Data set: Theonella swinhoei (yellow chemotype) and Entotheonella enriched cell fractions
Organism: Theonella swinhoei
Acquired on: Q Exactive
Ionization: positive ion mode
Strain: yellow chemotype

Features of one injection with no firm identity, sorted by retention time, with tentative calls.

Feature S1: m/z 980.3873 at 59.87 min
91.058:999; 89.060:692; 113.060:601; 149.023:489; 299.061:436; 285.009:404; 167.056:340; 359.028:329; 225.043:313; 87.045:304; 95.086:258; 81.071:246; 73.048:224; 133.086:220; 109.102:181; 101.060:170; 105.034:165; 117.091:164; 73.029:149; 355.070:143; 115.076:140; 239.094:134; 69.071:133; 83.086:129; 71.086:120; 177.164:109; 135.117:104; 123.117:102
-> Fragments with one fitting formula: 89.060 C4H9O2+, 87.045 C4H7O2+, 83.086 C6H11+, 81.071 C6H9+, 73.029 C3H5O2+, 71.086 C5H11+, 69.071 C5H9+. Commonly read as 89.060 (polyethylene glycol unit), though other structures fit.

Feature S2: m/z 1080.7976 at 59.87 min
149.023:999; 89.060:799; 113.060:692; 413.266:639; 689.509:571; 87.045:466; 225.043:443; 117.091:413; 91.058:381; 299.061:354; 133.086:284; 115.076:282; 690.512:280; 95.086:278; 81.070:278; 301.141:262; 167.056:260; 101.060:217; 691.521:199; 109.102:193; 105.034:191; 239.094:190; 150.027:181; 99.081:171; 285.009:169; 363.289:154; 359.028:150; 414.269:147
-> Fragments with one fitting formula: 89.060 C4H9O2+, 87.045 C4H7O2+, 81.070 C6H9+. Commonly read as 89.060 (polyethylene glycol unit), though other structures fit.

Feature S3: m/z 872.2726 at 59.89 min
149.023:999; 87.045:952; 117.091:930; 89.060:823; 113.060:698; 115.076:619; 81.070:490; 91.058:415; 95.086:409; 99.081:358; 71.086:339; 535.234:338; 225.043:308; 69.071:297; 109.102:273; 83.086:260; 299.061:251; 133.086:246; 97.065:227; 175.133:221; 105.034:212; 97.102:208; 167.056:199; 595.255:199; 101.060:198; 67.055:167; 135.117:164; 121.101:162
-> Fragments with one fitting formula: 97.102 C7H13+, 89.060 C4H9O2+, 87.045 C4H7O2+, 83.086 C6H11+, 81.070 C6H9+, 71.086 C5H11+, 69.071 C5H9+, 67.055 C5H7+. Commonly read as 89.060 (polyethylene glycol unit), though other structures fit.

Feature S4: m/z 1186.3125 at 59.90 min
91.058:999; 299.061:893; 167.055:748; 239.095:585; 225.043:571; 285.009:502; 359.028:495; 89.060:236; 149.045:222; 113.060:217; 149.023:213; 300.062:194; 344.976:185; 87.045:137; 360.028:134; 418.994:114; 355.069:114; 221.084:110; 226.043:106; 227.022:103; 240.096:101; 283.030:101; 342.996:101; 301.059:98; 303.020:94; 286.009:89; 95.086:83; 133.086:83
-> Likely siloxane background ion.

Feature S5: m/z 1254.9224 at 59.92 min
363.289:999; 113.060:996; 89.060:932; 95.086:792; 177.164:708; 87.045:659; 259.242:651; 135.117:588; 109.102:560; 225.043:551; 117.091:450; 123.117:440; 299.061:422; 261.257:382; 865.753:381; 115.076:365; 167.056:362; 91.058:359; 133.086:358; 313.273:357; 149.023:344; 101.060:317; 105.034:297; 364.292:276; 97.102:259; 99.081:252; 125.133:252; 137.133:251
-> Fragments with one fitting formula: 125.133 C9H17+, 97.102 C7H13+, 89.060 C4H9O2+, 87.045 C4H7O2+. Commonly read as 89.060 (polyethylene glycol unit), though other structures fit.

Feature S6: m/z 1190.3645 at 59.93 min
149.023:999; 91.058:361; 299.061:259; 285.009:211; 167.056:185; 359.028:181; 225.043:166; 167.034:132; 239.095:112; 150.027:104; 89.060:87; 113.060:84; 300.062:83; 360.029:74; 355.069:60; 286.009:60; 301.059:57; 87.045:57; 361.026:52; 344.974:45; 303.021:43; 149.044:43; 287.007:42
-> Fragments with one fitting formula: 89.060 C4H9O2+, 87.045 C4H7O2+.

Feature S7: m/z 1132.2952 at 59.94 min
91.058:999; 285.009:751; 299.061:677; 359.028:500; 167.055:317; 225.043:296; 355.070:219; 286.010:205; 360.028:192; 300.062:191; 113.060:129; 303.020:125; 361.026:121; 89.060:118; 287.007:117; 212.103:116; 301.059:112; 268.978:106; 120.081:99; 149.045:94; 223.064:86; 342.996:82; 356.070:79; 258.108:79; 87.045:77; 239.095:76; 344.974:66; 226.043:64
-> Likely siloxane background ion.

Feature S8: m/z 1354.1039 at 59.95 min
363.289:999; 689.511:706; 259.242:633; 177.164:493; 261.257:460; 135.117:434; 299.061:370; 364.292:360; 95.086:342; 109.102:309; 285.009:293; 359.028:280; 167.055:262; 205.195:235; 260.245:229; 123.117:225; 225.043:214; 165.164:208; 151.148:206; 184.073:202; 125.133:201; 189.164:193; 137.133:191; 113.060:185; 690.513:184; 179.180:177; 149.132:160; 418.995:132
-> Fragments with one fitting formula: 125.133 C9H17+.

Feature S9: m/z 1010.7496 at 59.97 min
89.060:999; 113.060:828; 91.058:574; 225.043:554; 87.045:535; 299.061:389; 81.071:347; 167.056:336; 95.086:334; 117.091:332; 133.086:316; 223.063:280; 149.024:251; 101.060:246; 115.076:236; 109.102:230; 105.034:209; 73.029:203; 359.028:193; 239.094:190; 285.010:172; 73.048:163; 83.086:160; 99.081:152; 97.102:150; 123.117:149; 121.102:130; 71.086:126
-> Fragments with one fitting formula: 97.102 C7H13+, 89.060 C4H9O2+, 87.045 C4H7O2+, 83.086 C6H11+, 81.071 C6H9+, 73.029 C3H5O2+, 71.086 C5H11+. Commonly read as 89.060 (polyethylene glycol unit), though other structures fit.

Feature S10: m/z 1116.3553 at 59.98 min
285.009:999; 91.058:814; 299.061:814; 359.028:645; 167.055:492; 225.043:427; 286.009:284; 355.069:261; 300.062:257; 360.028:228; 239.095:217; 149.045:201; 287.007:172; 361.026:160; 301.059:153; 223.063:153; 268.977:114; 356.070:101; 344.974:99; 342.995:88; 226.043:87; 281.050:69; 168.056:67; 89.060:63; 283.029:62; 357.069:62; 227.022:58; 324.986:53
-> Likely siloxane background ion.

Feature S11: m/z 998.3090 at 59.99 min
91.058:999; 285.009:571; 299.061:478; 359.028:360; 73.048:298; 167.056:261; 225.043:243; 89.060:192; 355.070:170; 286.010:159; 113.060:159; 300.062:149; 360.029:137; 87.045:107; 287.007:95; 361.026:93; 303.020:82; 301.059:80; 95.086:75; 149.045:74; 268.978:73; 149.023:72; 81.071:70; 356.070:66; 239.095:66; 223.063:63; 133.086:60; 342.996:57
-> Likely siloxane background ion.

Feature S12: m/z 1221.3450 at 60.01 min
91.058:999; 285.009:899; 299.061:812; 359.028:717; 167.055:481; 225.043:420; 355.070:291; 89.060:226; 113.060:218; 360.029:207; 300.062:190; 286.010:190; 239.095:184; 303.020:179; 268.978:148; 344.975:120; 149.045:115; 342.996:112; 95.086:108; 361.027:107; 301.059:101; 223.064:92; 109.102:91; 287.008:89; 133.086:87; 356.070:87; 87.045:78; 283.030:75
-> Likely siloxane background ion.

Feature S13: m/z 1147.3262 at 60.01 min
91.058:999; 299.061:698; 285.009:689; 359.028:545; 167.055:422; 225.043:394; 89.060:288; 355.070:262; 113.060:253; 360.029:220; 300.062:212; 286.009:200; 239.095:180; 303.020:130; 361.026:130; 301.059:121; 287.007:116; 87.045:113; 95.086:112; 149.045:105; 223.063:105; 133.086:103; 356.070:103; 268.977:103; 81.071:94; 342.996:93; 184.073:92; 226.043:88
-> Likely siloxane background ion.

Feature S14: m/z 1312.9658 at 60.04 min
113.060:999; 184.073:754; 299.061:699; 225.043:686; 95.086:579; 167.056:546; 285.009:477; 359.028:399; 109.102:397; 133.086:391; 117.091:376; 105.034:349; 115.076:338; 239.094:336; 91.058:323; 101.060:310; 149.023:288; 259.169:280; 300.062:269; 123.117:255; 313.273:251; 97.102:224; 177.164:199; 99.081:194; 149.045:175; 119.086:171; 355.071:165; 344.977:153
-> Fragments with one fitting formula: 97.102 C7H13+.

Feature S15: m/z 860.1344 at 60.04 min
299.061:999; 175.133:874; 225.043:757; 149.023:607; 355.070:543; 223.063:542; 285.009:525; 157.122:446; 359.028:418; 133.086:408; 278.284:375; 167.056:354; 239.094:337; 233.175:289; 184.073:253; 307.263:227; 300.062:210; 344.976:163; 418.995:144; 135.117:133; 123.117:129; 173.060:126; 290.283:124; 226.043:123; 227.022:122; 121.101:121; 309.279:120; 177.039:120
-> Likely siloxane background ion.

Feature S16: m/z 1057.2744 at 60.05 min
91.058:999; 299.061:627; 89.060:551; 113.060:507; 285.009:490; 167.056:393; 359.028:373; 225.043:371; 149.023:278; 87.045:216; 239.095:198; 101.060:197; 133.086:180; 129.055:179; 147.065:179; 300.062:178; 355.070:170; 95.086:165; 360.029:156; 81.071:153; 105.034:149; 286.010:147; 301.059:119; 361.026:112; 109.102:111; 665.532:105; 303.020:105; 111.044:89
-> Fragments with one fitting formula: 89.060 C4H9O2+, 87.045 C4H7O2+, 81.071 C6H9+. Commonly read as 89.060 (polyethylene glycol unit), though other structures fit.

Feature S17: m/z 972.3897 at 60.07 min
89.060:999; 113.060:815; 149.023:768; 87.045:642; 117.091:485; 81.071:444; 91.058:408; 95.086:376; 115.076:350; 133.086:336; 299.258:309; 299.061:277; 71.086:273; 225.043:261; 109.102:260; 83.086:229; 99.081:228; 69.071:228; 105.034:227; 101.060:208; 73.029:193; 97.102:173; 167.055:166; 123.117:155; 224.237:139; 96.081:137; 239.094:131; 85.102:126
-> Fragments with one fitting formula: 97.102 C7H13+, 89.060 C4H9O2+, 87.045 C4H7O2+, 85.102 C6H13+, 83.086 C6H11+, 81.071 C6H9+, 73.029 C3H5O2+, 71.086 C5H11+, 69.071 C5H9+. Commonly read as 89.060 (polyethylene glycol unit), though other structures fit.

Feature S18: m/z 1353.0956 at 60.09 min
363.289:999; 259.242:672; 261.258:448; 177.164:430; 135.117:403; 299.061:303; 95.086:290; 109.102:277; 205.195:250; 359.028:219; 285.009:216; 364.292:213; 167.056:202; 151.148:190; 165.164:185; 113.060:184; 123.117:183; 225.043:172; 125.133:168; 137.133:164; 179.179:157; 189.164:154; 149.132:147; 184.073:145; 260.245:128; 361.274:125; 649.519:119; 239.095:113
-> Fragments with one fitting formula: 125.133 C9H17+.

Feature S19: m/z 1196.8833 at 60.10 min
89.060:999 C4H9O2+; 113.060:948 C6H9O2+; 413.266:808; 91.058:660; 225.043:554; 299.061:535; 87.045:531 C4H7O2+; 414.269:520; 117.091:459 C6H13O2+; 167.056:418 C5H11O6+; 301.141:411; 219.174:403 C15H23O+; 95.086:401 C7H11+; 133.086:329; 105.034:322 C7H5O+; 101.060:315 C5H9O2+; 285.009:300 C7H9O12+; 130.159:292; 184.073:275; 239.095:274; 109.102:263 C8H13+; 115.076:261 C6H11O2+; 102.128:259; 359.028:238 C13H11O12+; 149.023:231; 300.062:189; 99.081:180 C6H11O+; 563.226:178
-> Tentative composition C60H126NO21+. The call may need more than this one scan.
